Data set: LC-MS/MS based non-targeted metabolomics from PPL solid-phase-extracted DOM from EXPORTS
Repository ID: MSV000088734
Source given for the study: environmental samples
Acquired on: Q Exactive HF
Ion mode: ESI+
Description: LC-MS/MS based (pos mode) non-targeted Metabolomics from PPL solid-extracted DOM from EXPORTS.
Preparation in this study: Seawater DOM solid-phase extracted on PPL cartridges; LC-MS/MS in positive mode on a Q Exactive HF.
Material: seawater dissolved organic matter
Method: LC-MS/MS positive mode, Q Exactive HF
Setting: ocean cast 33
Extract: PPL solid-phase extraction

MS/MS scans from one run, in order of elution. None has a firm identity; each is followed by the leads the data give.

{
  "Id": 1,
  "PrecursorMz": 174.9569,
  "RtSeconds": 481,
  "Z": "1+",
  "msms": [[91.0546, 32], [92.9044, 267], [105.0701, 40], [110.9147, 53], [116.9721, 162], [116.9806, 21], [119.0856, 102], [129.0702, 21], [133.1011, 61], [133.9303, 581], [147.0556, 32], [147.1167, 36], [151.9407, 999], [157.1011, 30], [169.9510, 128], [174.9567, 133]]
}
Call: Reads as inorganic or metal-containing ion. Confidence 0.80.

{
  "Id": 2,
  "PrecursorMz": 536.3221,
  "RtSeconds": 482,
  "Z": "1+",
  "msms": [[55.0590, 37], [57.0706, 118, "C4H9+"], [74.0970, 999, "C4H12N+"], [89.1269, 33], [182.1116, 35], [218.7735, 127], [260.7284, 41]]
}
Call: Best ion formula, uncertain: C29H46NO8+. Confidence 0.63.

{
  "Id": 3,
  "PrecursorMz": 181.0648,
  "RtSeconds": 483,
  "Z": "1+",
  "msms": [[93.0705, 19], [116.9728, 73], [121.1013, 31], [135.0813, 15], [139.9877, 16], [152.0620, 112, "C12H8+•"], [153.0699, 748, "C12H9+ loss of CO"], [157.9336, 21], [157.9487, 69], [181.0649, 999, "C13H9O+ precursor"]]
}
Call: C13H9O+; most likely C13H8O as [M+H]+. No structure assigned. This scan alone may not settle the call. Confidence 0.78.
Structure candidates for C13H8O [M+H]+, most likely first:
  0.43 Fluorenone, O=C1c2ccccc2-c2ccccc21
  0.08 Phenalen-1-one, O=C1C=Cc2cccc3cccc1c23
  0.03 2-phenylbicyclo[4.1.0]hepta-1(6),2,4-trien-7-one, O=c1c2cccc(-c3ccccc3)c12
  0.46 not listed

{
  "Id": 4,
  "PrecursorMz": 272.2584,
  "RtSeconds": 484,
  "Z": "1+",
  "msms": [[57.0706, 123, "C4H9+"], [58.0658, 323, "C3H8N+"], [68.0626, 11], [71.0862, 76, "C5H11+"], [85.1018, 39, "C6H13+"], [102.0555, 8], [104.0710, 367, "C4H10NO2+"], [219.2089, 8], [272.2584, 999, "C16H34NO2+ precursor"]]
}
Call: Likely 2-(Dodecyldimethylammonio)acetate, CCCCCCCCCCCC[N+](C)(C)CC(=O)[O-] or a close isomer (C16H33NO2, [M+H]+). Likely class: Carboxylic acids and derivatives. Confidence 0.82.
Structure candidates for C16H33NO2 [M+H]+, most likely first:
  0.82 2-(Dodecyldimethylammonio)acetate, CCCCCCCCCCCC[N+](C)(C)CC(=O)[O-]
  0.18 not listed

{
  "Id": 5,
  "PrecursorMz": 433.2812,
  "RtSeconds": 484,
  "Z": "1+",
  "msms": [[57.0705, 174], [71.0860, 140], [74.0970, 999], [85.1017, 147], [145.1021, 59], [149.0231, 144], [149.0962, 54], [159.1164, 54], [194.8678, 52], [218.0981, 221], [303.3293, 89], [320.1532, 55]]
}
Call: Low-mass fragments fit 149.0962 C10H13O+, 145.1021 C11H13+, 85.1017 C6H13+, 74.0970 C4H12N+, 71.0860 C5H11+, 57.0705 C4H9+.

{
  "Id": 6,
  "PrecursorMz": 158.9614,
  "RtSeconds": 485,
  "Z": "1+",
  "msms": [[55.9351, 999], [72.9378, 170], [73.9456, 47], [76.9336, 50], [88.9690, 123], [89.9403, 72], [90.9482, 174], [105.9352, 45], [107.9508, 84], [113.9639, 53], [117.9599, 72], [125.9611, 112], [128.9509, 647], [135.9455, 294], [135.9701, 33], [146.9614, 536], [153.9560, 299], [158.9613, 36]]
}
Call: Reads as inorganic or metal-containing ion. Confidence 0.80.

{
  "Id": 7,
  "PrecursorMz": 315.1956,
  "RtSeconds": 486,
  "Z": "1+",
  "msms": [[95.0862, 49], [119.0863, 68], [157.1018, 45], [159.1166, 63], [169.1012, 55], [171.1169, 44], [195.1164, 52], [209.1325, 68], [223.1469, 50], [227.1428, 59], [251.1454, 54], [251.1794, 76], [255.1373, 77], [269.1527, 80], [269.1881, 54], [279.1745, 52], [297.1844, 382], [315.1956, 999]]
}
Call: The ion is C20H27O3+.

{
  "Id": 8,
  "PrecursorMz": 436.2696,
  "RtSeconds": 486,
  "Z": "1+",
  "msms": [[51.9068, 27], [57.0705, 105, "C4H9+"], [74.0970, 999, "C4H12N+"], [83.9940, 31], [96.8591, 29], [167.8603, 28], [185.1624, 25], [303.3357, 57], [413.2853, 29]]
}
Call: Best ion formula, uncertain: C24H38NO6+. This scan alone may not settle the call. Confidence 0.72.

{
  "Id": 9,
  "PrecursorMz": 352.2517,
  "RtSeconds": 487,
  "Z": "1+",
  "msms": [[57.0706, 70, "C4H9+"], [58.0657, 10], [71.0861, 36, "C5H11+"], [74.0970, 11, "C4H12N+"], [84.0813, 130, "C5H10N+"], [85.1016, 14, "C6H13+"], [86.0969, 20, "C5H12N+"], [88.0594, 9], [88.0665, 6], [88.0760, 11], [120.9953, 6], [139.0058, 7], [166.0533, 82, "C5H12NO3S+"], [182.0488, 11], [184.0638, 275, "C5H14NO4S+"], [214.2533, 15, "C14H32N+"], [352.2513, 999, "C17H38NO4S+ precursor"]]
}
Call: The ion is C17H38NO4S+. Confidence 0.99.
Structure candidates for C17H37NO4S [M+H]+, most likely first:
  0.30 dodecyl-(2-hydroxy-3-sulfopropyl)-dimethylazanium, CCCCCCCCCCCC[N+](C)(C)CC(O)CS(=O)(=O)[O-]
  0.70 not listed

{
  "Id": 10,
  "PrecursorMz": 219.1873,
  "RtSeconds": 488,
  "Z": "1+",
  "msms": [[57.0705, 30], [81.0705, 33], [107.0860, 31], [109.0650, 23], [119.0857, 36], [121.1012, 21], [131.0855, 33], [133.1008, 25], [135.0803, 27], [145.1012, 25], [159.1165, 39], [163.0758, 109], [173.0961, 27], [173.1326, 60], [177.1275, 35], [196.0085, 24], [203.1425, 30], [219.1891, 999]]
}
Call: Low-mass fragments fit 173.1326 C13H17+, 145.1012 C11H13+, 131.0855 C10H11+, 121.1012 C9H13+, 119.0857 C9H11+, 107.0860 C8H11+, 81.0705 C6H9+, 57.0705 C4H9+.

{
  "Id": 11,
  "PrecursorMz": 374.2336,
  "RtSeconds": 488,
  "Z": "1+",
  "msms": [[74.0925, 22], [74.0970, 168, "C4H12N+"], [82.8910, 16], [115.0002, 20, "C2H4NaO4+"], [160.9879, 448, "C3H6NaO4S+"], [172.0968, 25, "C8H14NO3+"], [214.2536, 23, "C14H32N+"], [218.2217, 83], [303.3284, 21], [346.0494, 17], [348.8217, 17], [356.1833, 17], [374.2341, 999, "C17H37NNaO4S+ precursor"]]
}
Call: Tentatively dodecyl-(2-hydroxy-3-sulfopropyl)-dimethylazanium, CCCCCCCCCCCC[N+](C)(C)CC(O)CS(=O)(=O)[O-] or a related isomer (C17H37NO4S, [M+Na]+). Confidence 0.69.
Structure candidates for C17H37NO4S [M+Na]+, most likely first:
  0.69 dodecyl-(2-hydroxy-3-sulfopropyl)-dimethylazanium, CCCCCCCCCCCC[N+](C)(C)CC(O)CS(=O)(=O)[O-]
  0.31 not listed

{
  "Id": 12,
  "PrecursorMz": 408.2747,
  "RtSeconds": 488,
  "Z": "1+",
  "msms": [[57.0705, 132, "C4H9+"], [74.0971, 999, "C4H12N+"], [75.9444, 32], [79.9274, 38], [105.8798, 37], [142.9742, 39], [303.3258, 46], [387.2751, 36]]
}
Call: The ion is C23H38NO5+. This scan alone may not settle the call. Confidence 0.91.
Structure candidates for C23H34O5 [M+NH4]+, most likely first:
  0.14 Mevastatin, CCC(C)C(=O)OC1CCC=C2C=CC(C)C(CCC3CC(O)CC(=O)O3)C21
  0.86 not listed

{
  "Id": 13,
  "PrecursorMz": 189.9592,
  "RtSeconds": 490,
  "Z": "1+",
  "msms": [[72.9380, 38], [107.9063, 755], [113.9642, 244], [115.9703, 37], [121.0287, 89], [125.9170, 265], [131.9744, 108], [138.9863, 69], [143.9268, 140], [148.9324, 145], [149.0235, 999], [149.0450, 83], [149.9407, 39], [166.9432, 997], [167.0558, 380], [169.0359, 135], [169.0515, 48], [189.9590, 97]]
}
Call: Reads as inorganic or metal-containing ion. Confidence 0.80.

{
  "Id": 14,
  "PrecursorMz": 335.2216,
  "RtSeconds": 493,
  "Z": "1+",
  "msms": [[69.0705, 100, "C5H9+"], [93.0706, 85, "C7H9+"], [107.0857, 85, "C8H11+"], [109.1019, 137, "C8H13+"], [119.0856, 117, "C9H11+"], [121.1014, 181, "C9H13+"], [123.1171, 95, "C9H15+"], [145.1013, 127, "C11H13+"], [147.1167, 162, "C11H15+"], [159.1170, 116, "C12H15+"], [173.0961, 398, "C12H13O+"], [175.1115, 173, "C12H15O+"], [189.1276, 85, "C13H17O+"], [215.1425, 129], [219.1014, 599, "C13H15O3+"], [243.2094, 192], [271.2051, 999], [289.2163, 473, "C19H29O2+ loss of CH2O2"]]
}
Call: C20H31O4+; most likely C20H30O4 as [M+H]+. No structure assigned. Confidence 0.86.

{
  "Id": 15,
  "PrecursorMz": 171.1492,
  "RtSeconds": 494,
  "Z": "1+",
  "msms": [[55.0549, 98, "C4H7+"], [57.0706, 36], [69.0704, 36], [72.0450, 906, "C3H6NO+ loss of C6H13N"], [83.0861, 256, "C6H11+ loss of C3H8N2O"], [89.0714, 999, "C3H9N2O+ loss of C6H10"], [89.9068, 28], [89.9403, 138], [100.1124, 28], [107.9508, 113], [125.9610, 68], [129.9532, 29], [130.9666, 168], [143.0858, 44], [148.9437, 26], [148.9772, 440], [156.0934, 96], [171.1495, 959, "C9H19N2O+ precursor"]]
}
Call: C9H19N2O+; most likely C9H18N2O as [M+H]+. No structure assigned. Confidence 0.88.
Structure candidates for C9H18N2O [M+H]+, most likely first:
  0.49 3-Cyclohexyl-1,1-dimethylurea, CN(C)C(=O)NC1CCCCC1
  0.51 not listed

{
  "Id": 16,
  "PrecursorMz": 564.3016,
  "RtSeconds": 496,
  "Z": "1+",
  "msms": [[57.0706, 89, "C4H9+"], [74.0971, 999], [108.0806, 43], [111.0438, 61, "C6H7O2+"], [129.0545, 76, "C6H9O3+"], [147.0652, 55, "C6H11O4+"], [201.1122, 110, "C10H17O4+"], [205.8547, 39], [217.0929, 302], [242.8714, 41], [303.3413, 52], [368.7496, 46]]
}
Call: Best ion formula, uncertain: C26H46NO12+. Confidence 0.50.

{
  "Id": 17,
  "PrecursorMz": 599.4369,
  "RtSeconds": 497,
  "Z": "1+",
  "msms": [[57.0342, 62, "C3H5O+"], [59.0498, 999, "C3H7O+"], [74.0970, 193], [117.0912, 129, "C6H13O2+"], [118.8612, 41], [146.0786, 50], [162.8417, 52], [222.1491, 90], [465.2909, 50], [472.4023, 59]]
}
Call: Tentatively PPG (10), CC(O)COC(C)COC(C)COC(C)COC(C)COC(C)COC(C)COC(C)COC(C)COC(C)CO or a related isomer (C30H62O11, [M+H]+). Another ion of the same compound would help confirm this. Confidence 0.56.

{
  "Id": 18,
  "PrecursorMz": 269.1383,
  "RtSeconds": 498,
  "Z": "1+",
  "msms": [[107.0861, 157, "C8H11+"], [119.0858, 55, "C9H11+"], [121.1010, 83, "C9H13+"], [135.0803, 105, "C9H11O+"], [139.1117, 101, "C9H15O+"], [149.0960, 98, "C10H13O+"], [159.0806, 58, "C11H11O+"], [167.1066, 350, "C10H15O2+"], [173.0957, 47, "C12H13O+ loss of C2H8O4"], [177.0917, 76, "C11H13O2+ loss of C3H8O3"], [195.1017, 999, "C11H15O3+ loss of C3H6O2"], [209.0963, 49], [209.1168, 109], [223.1108, 65], [223.1481, 45], [227.1431, 57], [237.1120, 196, "C13H17O4+ loss of CH4O"], [241.1599, 62]]
}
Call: C14H21O5+; most likely C14H20O5 as [M+H]+. No structure assigned. Confidence 0.86.
Structure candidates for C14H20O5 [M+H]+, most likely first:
  0.16 COC(=O)CCc1oc(CCC(=O)OC)c(C)c1C
  0.06 COC(=O)CC1C2(C)CCCC1(C(=O)OC)CC2=O
  0.78 not listed

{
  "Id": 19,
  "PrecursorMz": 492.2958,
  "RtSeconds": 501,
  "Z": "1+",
  "msms": [[50.9435, 36], [57.0705, 102, "C4H9+"], [74.0971, 999, "C4H12N+"], [219.2395, 141], [389.3401, 38]]
}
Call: Best ion formula, uncertain: C27H42NO7+. Confidence 0.51.

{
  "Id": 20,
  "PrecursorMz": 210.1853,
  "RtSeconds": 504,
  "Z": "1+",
  "msms": [[55.0550, 73, "C4H7+"], [56.0503, 100, "C3H6N+"], [67.0549, 92, "C5H7+"], [81.0704, 163, "C6H9+"], [87.1120, 42], [95.0860, 159, "C7H11+"], [105.0331, 53], [107.0861, 59, "C8H11+"], [109.1016, 66, "C8H13+"], [131.9308, 59], [149.9405, 59], [151.9377, 56], [186.9068, 218], [210.1852, 999, "C13H24NO+ precursor"]]
}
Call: The ion is C13H24NO+. Confidence 1.00.
Structure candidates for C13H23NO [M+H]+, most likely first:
  0.12 CC(=O)CCCCCCCCCCC#N (in silico)
  0.06 N-prop-2-ynyldecanamide, C#CCNC(=O)CCCCCCCCC
  0.05 N-[(2E,4E)-dodeca-2,4-dienyl]formamide, CCCCCCCC=CC=CCNC=O
  0.77 not listed

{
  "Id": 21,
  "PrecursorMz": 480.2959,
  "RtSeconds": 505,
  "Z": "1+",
  "msms": [[57.0705, 119, "C4H9+"], [74.0970, 999, "C4H12N+"], [217.7552, 97], [303.3295, 73], [349.0178, 51], [444.9701, 40], [456.8599, 44]]
}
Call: Best ion formula, uncertain: C26H42NO7+. Another ion of the same compound would help confirm this. Confidence 0.76.

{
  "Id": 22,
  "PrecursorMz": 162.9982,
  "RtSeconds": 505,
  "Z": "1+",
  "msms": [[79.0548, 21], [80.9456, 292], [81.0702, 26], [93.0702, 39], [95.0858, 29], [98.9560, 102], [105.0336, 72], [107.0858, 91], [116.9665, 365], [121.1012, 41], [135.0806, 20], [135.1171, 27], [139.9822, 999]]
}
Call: Reads as inorganic or metal-containing ion. Confidence 0.80.

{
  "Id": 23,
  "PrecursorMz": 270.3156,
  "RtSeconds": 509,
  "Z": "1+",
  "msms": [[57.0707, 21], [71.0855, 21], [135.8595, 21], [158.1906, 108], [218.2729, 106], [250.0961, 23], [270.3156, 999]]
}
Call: The ion is C18H40N+.

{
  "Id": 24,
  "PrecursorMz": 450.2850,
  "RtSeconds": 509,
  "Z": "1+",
  "msms": [[57.0706, 139, "C4H9+"], [74.0970, 999], [91.9631, 41], [219.2192, 119], [245.7815, 55], [285.1535, 42], [303.3393, 58], [346.9194, 40], [351.1187, 51]]
}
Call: Best ion formula, uncertain: C25H40NO6+. This scan alone may not settle the call. Confidence 0.74.

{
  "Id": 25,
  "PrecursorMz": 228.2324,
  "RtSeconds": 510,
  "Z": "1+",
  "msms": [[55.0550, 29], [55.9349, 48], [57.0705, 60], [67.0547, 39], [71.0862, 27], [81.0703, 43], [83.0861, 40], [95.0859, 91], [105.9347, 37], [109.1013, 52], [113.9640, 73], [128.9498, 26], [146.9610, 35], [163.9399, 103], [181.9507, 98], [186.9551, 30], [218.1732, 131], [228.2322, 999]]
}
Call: The ion is C14H30NO+. This scan alone may not settle the call.
